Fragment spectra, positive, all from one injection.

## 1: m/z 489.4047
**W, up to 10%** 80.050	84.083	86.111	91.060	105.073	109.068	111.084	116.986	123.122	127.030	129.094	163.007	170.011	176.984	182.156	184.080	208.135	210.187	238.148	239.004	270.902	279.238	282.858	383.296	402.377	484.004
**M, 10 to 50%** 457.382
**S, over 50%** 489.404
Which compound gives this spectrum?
Losses from the precursor: CH4O to 457.382. Low-mass fragments fit 80.050 C5H6N+. Retention time: 3.6 min.

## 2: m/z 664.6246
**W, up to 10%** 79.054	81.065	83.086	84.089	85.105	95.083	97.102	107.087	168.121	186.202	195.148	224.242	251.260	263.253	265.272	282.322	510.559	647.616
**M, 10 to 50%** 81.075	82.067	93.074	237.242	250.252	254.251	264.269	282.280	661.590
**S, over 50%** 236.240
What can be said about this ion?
Low-mass fragments fit 83.086 C6H11+, 79.054 C6H7+. Retention time: 7.1 min.

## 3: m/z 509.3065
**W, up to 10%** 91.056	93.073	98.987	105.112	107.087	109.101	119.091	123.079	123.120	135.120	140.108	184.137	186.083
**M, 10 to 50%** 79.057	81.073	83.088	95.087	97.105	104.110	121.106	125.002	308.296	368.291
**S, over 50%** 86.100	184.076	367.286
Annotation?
Ion formula C24H47NO8P+; adduct and structure open. What was isolated is the M+1 isotope of that ion. Retention time: 2.9 min.

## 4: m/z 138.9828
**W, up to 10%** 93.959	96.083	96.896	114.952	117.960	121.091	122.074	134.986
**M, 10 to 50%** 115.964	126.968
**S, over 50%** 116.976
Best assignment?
Reads as inorganic or metal-containing ion. (p = 0.80). Retention time: 9.4 min.

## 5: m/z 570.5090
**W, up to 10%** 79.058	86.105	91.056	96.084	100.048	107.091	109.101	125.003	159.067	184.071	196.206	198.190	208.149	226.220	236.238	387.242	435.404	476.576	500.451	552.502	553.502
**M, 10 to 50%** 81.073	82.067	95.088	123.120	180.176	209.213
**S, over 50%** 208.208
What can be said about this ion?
A weak lead: Cer 34:1;O4, C34H67NO5, [M+H]+. (p = 0.53). Retention time: 4.3 min.
Annotated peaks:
- 91.056: C7H7+
- 109.101: C8H13+
- 159.067: C7H11O4+
- 180.176: C12H22N+
- 196.206: C13H26N+
- 208.208: C14H26N+
- 236.238: C16H30N+
- 552.502: C34H66NO4+ (loss of H2O)

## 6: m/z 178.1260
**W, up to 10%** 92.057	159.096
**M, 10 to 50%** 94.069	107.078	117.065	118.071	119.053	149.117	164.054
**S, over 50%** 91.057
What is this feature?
Losses from the precursor: C3H9N to 119.053. Ranked ion formulas (unconfirmed): C8H20NOS+ 0.11. Retention time: 8.2 min.

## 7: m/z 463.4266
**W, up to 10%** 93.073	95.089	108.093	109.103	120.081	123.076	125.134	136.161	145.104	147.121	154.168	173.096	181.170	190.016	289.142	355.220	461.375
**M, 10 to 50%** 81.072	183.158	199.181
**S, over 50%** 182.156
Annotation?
Tentative composition C29H55N2O2+. Much of the strong signal is not assigned to this ion. Retention time: 3.8 min.

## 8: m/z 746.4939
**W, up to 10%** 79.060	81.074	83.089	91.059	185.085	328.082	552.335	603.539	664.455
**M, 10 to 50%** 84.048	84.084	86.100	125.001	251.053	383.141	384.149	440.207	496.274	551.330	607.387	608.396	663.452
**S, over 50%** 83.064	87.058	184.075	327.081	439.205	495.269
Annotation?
Tentative composition C39H73NO10P+. Retention time: 7.9 min.

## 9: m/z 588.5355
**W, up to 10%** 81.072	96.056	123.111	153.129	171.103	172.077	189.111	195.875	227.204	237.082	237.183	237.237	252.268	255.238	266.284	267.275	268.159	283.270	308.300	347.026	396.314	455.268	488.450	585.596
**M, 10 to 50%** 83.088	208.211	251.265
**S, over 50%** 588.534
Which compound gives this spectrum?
Ion formula C36H71NNaO3+; adduct and structure open. Another ion of the same compound would help confirm this. Retention time: 7.0 min.

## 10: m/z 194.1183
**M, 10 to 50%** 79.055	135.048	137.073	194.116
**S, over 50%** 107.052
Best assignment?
Ion formula C11H16NO2+; adduct and structure open. Much of the strong signal is not assigned to this ion. Retention time: 3.9 min.

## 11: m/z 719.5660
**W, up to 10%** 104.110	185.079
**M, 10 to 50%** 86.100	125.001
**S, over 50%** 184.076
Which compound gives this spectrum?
C39H80N2O7P+; most likely C39H79N2O7P as [M+H]+. No structure assigned. (p = 0.87). Retention time: 4.7 min.
Annotated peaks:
- 125.001: C2H6O4P+
- 184.076: C12H10NO+

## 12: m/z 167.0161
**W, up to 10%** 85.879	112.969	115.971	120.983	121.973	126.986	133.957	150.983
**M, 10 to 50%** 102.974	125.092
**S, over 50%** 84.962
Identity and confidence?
Reads as inorganic or metal-containing ion. (p = 0.80). Retention time: 10.3 min.

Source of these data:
Organism or sample type: Mus musculus
Instrument: maXis
Study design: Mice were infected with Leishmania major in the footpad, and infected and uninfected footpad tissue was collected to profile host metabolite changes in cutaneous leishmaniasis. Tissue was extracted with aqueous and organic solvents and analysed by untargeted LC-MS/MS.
Preparation in this study: Tissue homogenized with a bead in 50% methanol (aqueous), then 3:1 dichloromethane:methanol (organic). Kinetex C8 column, water/acetonitrile with 0.1% formic acid, maXis Impact HD QTOF, positive mode, data-dependent MS/MS.
Material: ear tissue
Project: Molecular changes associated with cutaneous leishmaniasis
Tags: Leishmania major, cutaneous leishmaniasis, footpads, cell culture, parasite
